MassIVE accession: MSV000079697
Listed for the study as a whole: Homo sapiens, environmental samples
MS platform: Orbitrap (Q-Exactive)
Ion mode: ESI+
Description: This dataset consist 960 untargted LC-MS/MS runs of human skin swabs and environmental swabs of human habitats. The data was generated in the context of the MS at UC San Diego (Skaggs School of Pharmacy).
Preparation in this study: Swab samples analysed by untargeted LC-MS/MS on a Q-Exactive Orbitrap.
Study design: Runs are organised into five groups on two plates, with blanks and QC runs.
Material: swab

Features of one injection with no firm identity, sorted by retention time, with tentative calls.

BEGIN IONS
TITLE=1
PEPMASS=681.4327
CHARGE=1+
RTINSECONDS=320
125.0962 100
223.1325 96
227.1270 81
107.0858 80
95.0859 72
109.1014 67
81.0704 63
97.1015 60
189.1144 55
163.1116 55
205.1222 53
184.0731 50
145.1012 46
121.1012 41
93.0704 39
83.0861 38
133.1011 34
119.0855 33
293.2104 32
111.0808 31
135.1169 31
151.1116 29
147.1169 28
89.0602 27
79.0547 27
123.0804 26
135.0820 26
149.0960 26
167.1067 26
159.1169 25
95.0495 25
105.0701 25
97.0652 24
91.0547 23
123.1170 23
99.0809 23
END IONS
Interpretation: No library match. Ranked ion formulas (unconfirmed): C39H62NaO8+ 0.12. Low-mass fragments fit 159.1169 C12H15+, 147.1169 C11H15+, 145.1012 C11H13+, 135.1169 C10H15+, 123.1170 C9H15+, 119.0855 C9H11+, 111.0808 C7H11O+, 109.1014 C8H13+, 107.0858 C8H11+, 105.0701 C8H9+, 99.0809 C6H11O+, 97.1015 C7H13+, 97.0652 C6H9O+, 95.0859 C7H11+, 95.0495 C6H7O+, 93.0704 C7H9+, 91.0547 C7H7+, 89.0602 C4H9O2+, 83.0861 C6H11+, 81.0704 C6H9+, 79.0547 C6H7+. Commonly read as 91.0547 (benzyl or tropylium), 89.0602 (polyethylene glycol unit), though other structures fit.

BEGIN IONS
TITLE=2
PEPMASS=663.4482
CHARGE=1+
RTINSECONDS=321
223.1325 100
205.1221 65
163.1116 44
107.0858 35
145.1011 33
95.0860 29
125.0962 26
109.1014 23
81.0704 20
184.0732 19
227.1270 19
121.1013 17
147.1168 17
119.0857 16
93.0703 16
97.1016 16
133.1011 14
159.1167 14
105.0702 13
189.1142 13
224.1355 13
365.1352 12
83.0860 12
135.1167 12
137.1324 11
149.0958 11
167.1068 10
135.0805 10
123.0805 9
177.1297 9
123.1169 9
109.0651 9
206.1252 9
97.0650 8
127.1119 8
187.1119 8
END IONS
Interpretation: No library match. Ranked ion formulas (unconfirmed): C38H63O9+ 0.21; C37H64N2O6P+ 0.08. Low-mass fragments fit 159.1167 C12H15+, 147.1168 C11H15+, 145.1011 C11H13+, 137.1324 C10H17+, 135.1167 C10H15+, 127.1119 C8H15O+, 123.1169 C9H15+, 119.0857 C9H11+, 109.1014 C8H13+, 109.0651 C7H9O+, 107.0858 C8H11+, 105.0702 C8H9+, 97.1016 C7H13+, 97.0650 C6H9O+, 95.0860 C7H11+, 93.0703 C7H9+, 83.0860 C6H11+, 81.0704 C6H9+.

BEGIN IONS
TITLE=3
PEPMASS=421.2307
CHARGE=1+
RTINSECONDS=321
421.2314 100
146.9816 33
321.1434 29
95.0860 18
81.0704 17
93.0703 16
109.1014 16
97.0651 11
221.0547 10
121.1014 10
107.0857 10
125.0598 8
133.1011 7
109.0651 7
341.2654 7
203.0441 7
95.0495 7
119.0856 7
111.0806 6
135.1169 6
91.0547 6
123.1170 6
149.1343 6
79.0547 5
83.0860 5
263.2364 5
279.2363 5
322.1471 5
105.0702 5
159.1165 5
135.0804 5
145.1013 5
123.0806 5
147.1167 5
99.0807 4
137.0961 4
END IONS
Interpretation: Likely Tri(butoxyethyl)phosphate, CCCCOCCOP(=O)(OCCOCCCC)OCCOCCCC or a close isomer (C18H39O7P, [M+Na]+). Likely class: Organic phosphoric acids and derivatives. This scan alone may not settle the call.
Candidates for C18H39O7P [M+Na]+, with the chance of each: Tri(butoxyethyl)phosphate, CCCCOCCOP(=O)(OCCOCCCC)OCCOCCCC (0.41); other (0.59)
Assigned peaks: 79.0547 = C6H7+; 81.0704 = C6H9+; 83.0860 = C6H11+; 91.0547 = C7H7+; 93.0703 = C7H9+; 95.0495 = C6H7O+; 95.0860 = C7H11+; 97.0651 = C6H9O+; 99.0807 = C6H11O+; 105.0702 = C8H9+; 107.0857 = C8H11+; 109.0651 = C7H9O+; 109.1014 = C8H13+; 111.0806 = C7H11O+; 119.0856 = C9H11+; 123.1170 = C9H15+; 125.0598 = C7H9O2+; 135.1169 = C10H15+; 137.0961 = C9H13O+; 145.1013 = C11H13+; 146.9816 = C2H5NaO4P+; 147.1167 = C11H15+; 159.1165 = C12H15+; 203.0441 = C6H13NaO4P+; 221.0547 = C6H15NaO5P+; 321.1434 = C12H27NaO6P+; 341.2654 = C18H38NaO4+ loss of HPO3; 421.2314 = C18H39NaO7P+ (precursor)

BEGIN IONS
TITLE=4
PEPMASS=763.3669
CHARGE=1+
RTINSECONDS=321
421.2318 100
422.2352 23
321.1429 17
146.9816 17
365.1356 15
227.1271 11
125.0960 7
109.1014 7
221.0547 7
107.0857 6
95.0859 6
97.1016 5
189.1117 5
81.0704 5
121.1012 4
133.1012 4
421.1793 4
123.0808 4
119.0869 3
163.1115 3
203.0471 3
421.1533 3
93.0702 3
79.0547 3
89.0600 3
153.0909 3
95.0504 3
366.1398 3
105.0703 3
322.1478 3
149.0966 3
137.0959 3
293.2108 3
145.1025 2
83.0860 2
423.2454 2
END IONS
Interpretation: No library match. Formula: undetermined. Low-mass fragments fit 109.1014 C8H13+, 107.0857 C8H11+, 97.1016 C7H13+, 95.0859 C7H11+, 81.0704 C6H9+.

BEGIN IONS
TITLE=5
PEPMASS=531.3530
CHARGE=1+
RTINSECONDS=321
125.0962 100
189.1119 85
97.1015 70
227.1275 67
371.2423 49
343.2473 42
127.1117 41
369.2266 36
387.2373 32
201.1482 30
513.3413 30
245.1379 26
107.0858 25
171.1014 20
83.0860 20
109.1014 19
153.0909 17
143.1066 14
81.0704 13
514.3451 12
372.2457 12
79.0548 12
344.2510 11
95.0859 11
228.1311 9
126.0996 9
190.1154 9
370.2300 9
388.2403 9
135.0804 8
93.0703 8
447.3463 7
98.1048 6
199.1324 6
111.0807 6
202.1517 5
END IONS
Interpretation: Tentative composition C28H51O9+.
Assigned peaks: 79.0548 = C6H7+; 81.0704 = C6H9+; 83.0860 = C6H11+; 93.0703 = C7H9+; 95.0859 = C7H11+; 97.1015 = C7H13+; 107.0858 = C8H11+; 109.1014 = C8H13+; 111.0807 = C7H11O+; 127.1117 = C8H15O+; 143.1066 = C8H15O2+; 171.1014 = C9H15O3+; 189.1119 = C9H17O4+; 199.1324 = C11H19O3+; 201.1482 = C11H21O3+; 227.1275 = C12H19O4+; 245.1379 = C12H21O5+; 343.2473 = C19H35O5+; 369.2266 = C20H33O6+; 371.2423 = C20H35O6+; 387.2373 = C20H35O7+; 513.3413 = C28H49O8+ loss of H2O

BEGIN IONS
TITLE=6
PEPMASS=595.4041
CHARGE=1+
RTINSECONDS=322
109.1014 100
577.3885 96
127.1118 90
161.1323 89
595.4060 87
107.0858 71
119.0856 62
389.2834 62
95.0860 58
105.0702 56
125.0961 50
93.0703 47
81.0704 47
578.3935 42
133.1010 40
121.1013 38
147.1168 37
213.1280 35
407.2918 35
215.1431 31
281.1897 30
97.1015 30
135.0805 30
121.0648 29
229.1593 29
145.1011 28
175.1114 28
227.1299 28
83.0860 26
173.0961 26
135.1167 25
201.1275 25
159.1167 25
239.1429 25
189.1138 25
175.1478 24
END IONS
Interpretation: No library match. Formula: undetermined. Low-mass fragments fit 161.1323 C12H17+, 159.1167 C12H15+, 147.1168 C11H15+, 145.1011 C11H13+, 135.1167 C10H15+, 127.1118 C8H15O+, 121.0648 C8H9O+, 119.0856 C9H11+, 109.1014 C8H13+, 107.0858 C8H11+, 105.0702 C8H9+, 97.1015 C7H13+, 95.0860 C7H11+, 93.0703 C7H9+, 83.0860 C6H11+, 81.0704 C6H9+.

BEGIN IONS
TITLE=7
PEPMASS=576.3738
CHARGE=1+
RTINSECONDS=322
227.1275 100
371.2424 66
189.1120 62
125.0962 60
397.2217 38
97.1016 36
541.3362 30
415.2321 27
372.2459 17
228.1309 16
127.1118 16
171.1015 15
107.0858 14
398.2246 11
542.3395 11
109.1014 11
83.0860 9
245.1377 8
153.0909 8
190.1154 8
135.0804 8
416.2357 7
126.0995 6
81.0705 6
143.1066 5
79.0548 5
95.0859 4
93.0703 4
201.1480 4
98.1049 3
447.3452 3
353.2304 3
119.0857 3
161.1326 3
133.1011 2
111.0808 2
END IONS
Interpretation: Tentative composition C29H54NO10+.
Assigned peaks: 79.0548 = C6H7+; 81.0705 = C6H9+; 83.0860 = C6H11+; 93.0703 = C7H9+; 95.0859 = C7H11+; 97.1016 = C7H13+; 107.0858 = C8H11+; 109.1014 = C8H13+; 127.1118 = C8H15O+; 143.1066 = C8H15O2+; 171.1015 = C9H15O3+; 189.1120 = C9H17O4+; 227.1275 = C12H19O4+; 245.1377 = C12H21O5+; 371.2424 = C20H35O6+; 415.2321 = C21H35O8+; 541.3362 = C29H49O9+ loss of H2O + NH3

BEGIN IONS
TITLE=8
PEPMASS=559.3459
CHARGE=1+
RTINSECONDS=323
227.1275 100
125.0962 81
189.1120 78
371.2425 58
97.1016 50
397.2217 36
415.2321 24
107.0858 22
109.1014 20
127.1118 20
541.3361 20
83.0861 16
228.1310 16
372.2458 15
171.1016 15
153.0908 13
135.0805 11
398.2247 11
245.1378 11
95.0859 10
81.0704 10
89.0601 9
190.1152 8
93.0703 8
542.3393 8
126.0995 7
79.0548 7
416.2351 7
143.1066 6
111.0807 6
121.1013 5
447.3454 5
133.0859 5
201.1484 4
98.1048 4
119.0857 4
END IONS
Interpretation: Tentative composition C29H51O10+.
Assigned peaks: 79.0548 = C6H7+; 81.0704 = C6H9+; 83.0861 = C6H11+; 89.0601 = C4H9O2+; 93.0703 = C7H9+; 95.0859 = C7H11+; 97.1016 = C7H13+; 107.0858 = C8H11+; 109.1014 = C8H13+; 111.0807 = C7H11O+; 119.0857 = C9H11+; 127.1118 = C8H15O+; 143.1066 = C8H15O2+; 171.1016 = C9H15O3+; 189.1120 = C9H17O4+; 201.1484 = C11H21O3+; 227.1275 = C12H19O4+; 245.1378 = C12H21O5+; 371.2425 = C20H35O6+; 397.2217 = C21H33O7+; 415.2321 = C21H35O8+; 447.3454 = C28H47O4+; 541.3361 = C29H49O9+ loss of H2O

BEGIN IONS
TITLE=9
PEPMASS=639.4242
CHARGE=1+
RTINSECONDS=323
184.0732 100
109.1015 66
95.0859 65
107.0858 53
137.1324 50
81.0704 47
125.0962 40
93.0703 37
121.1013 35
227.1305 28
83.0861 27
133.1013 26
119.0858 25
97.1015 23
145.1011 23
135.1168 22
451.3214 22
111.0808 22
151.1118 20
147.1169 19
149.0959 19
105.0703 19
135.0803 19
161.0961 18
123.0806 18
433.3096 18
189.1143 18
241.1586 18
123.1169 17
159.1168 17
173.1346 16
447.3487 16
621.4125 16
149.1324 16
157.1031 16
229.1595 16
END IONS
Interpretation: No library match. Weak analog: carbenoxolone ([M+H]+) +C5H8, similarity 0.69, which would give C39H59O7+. Ranked ion formulas (unconfirmed): C39H59O7+ 0.85. If right, neutral C39H58O7, [M+H]+. If C39H59O7+: fragment formulas: 451.3214 C30H43O3+, 447.3487 C28H47O4+, 433.3096 C30H41O2+, 241.1586 C17H21O+, 229.1595 C16H21O+, 161.0961 C11H13O+, 159.1168 C12H15+, 151.1118 C10H15O+, 149.1324 C11H17+, 147.1169 C11H15+, 145.1011 C11H13+, 137.1324 C10H17+, 135.1168 C10H15+, 123.1169 C9H15+, 119.0858 C9H11+, 111.0808 C7H11O+, 109.1015 C8H13+, 107.0858 C8H11+, 105.0703 C8H9+, 97.1015 C7H13+, 95.0859 C7H11+, 93.0703 C7H9+, 83.0861 C6H11+, 81.0704 C6H9+.

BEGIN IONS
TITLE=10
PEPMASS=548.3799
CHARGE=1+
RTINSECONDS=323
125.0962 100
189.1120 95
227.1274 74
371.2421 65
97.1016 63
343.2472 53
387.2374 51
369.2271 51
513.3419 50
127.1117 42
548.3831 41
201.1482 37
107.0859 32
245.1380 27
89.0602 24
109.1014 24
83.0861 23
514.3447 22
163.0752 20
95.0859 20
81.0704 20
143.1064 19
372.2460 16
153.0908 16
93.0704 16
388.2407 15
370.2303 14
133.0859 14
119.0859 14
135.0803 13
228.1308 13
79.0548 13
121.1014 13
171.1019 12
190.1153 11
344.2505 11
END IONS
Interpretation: Tentative composition C28H54NO9+.
Assigned peaks: 79.0548 = C6H7+; 81.0704 = C6H9+; 83.0861 = C6H11+; 89.0602 = C4H9O2+; 93.0704 = C7H9+; 95.0859 = C7H11+; 97.1016 = C7H13+; 107.0859 = C8H11+; 109.1014 = C8H13+; 119.0859 = C9H11+; 127.1117 = C8H15O+; 143.1064 = C8H15O2+; 163.0752 = C10H11O2+; 171.1019 = C9H15O3+; 189.1120 = C9H17O4+; 201.1482 = C11H21O3+; 227.1274 = C12H19O4+; 245.1380 = C12H21O5+; 343.2472 = C19H35O5+; 371.2421 = C20H35O6+; 387.2374 = C20H35O7+; 513.3419 = C28H49O8+ loss of H2O + NH3; 548.3831 = C28H54NO9+ (precursor)

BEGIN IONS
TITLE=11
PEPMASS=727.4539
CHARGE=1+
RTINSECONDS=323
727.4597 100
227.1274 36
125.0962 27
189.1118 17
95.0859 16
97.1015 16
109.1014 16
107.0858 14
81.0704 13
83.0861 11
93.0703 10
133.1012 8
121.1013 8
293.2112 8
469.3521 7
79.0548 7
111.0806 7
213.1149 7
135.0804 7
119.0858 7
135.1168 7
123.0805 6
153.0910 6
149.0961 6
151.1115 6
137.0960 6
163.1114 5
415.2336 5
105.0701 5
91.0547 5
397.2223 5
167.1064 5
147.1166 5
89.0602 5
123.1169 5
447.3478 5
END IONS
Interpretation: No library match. Ranked ion formulas (unconfirmed): C46H63O7+ 0.10. Low-mass fragments fit 147.1166 C11H15+, 137.0960 C9H13O+, 135.1168 C10H15+, 123.1169 C9H15+, 119.0858 C9H11+, 111.0806 C7H11O+, 109.1014 C8H13+, 107.0858 C8H11+, 105.0701 C8H9+, 97.1015 C7H13+, 95.0859 C7H11+, 93.0703 C7H9+, 91.0547 C7H7+, 89.0602 C4H9O2+, 83.0861 C6H11+, 81.0704 C6H9+, 79.0548 C6H7+.

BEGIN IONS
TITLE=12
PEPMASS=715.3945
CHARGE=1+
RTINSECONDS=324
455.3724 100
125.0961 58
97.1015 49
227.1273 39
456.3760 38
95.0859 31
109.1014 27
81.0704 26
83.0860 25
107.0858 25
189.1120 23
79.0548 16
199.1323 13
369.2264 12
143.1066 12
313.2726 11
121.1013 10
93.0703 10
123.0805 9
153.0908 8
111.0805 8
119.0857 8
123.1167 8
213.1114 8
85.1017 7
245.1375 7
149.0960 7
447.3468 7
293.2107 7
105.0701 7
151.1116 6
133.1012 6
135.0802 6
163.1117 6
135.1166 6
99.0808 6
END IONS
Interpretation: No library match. Ranked ion formulas (unconfirmed): C42H55N2O8+ 0.10. Low-mass fragments fit 163.1117 C11H15O+, 143.1066 C8H15O2+, 135.1166 C10H15+, 123.1167 C9H15+, 119.0857 C9H11+, 111.0805 C7H11O+, 109.1014 C8H13+, 107.0858 C8H11+, 105.0701 C8H9+, 99.0808 C6H11O+, 97.1015 C7H13+, 95.0859 C7H11+, 93.0703 C7H9+, 85.1017 C6H13+, 83.0860 C6H11+, 81.0704 C6H9+, 79.0548 C6H7+.

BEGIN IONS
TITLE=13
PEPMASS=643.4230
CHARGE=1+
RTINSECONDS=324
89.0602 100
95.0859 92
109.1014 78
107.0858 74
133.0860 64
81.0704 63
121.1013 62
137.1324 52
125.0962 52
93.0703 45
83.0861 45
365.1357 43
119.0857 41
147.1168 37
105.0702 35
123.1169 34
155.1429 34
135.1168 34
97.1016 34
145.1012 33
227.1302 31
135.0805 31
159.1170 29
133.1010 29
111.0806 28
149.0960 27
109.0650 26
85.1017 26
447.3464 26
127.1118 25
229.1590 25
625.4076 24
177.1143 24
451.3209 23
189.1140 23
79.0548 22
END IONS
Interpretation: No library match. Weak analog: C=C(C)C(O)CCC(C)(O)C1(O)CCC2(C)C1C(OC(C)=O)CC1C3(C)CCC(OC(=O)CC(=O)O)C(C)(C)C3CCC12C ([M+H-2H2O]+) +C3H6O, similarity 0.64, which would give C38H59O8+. Ranked ion formulas (unconfirmed): C31H63O13+ 0.15. Low-mass fragments fit 159.1170 C12H15+, 147.1168 C11H15+, 145.1012 C11H13+, 137.1324 C10H17+, 135.1168 C10H15+, 127.1118 C8H15O+, 123.1169 C9H15+, 119.0857 C9H11+, 111.0806 C7H11O+, 109.1014 C8H13+, 109.0650 C7H9O+, 107.0858 C8H11+, 105.0702 C8H9+, 97.1016 C7H13+, 95.0859 C7H11+, 93.0703 C7H9+, 89.0602 C4H9O2+, 85.1017 C6H13+, 83.0861 C6H11+, 81.0704 C6H9+, 79.0548 C6H7+. Commonly read as 89.0602 (polyethylene glycol unit), though other structures fit.

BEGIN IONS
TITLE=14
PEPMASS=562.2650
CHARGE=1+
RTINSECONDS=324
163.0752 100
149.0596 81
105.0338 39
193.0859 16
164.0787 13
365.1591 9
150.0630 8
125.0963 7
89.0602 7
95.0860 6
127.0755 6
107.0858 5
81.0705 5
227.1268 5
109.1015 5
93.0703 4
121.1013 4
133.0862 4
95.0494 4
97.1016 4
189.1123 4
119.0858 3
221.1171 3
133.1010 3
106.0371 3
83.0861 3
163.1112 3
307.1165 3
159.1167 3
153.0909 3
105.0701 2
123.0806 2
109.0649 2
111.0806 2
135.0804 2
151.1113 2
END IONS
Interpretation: C29H40NO10+; most likely C29H36O10 as [M+NH4]+. No structure assigned. Likely class: Benzene and substituted derivatives.
Assigned peaks: 81.0705 = C6H9+; 89.0602 = C4H9O2+; 93.0703 = C7H9+; 95.0494 = C6H7O+; 95.0860 = C7H11+; 105.0338 = C7H5O+; 107.0858 = C8H11+; 109.1015 = C8H13+; 127.0755 = C7H11O2+; 149.0596 = C9H9O2+; 163.0752 = C10H11O2+; 193.0859 = C11H13O3+; 365.1591 = C19H25O7+

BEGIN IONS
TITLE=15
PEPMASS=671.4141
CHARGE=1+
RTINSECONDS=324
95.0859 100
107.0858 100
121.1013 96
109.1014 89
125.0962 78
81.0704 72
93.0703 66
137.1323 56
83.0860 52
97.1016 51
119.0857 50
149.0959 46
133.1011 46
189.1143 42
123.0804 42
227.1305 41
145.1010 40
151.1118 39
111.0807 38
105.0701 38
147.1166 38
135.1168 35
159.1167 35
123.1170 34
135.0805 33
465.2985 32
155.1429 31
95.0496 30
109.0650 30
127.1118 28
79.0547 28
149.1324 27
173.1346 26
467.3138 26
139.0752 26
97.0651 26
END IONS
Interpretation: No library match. Formula: undetermined. Low-mass fragments fit 159.1167 C12H15+, 151.1118 C10H15O+, 149.1324 C11H17+, 147.1166 C11H15+, 145.1010 C11H13+, 137.1323 C10H17+, 135.1168 C10H15+, 127.1118 C8H15O+, 123.1170 C9H15+, 119.0857 C9H11+, 111.0807 C7H11O+, 109.1014 C8H13+, 109.0650 C7H9O+, 107.0858 C8H11+, 105.0701 C8H9+, 97.1016 C7H13+, 97.0651 C6H9O+, 95.0859 C7H11+, 95.0496 C6H7O+, 93.0703 C7H9+, 83.0860 C6H11+, 81.0704 C6H9+, 79.0547 C6H7+.
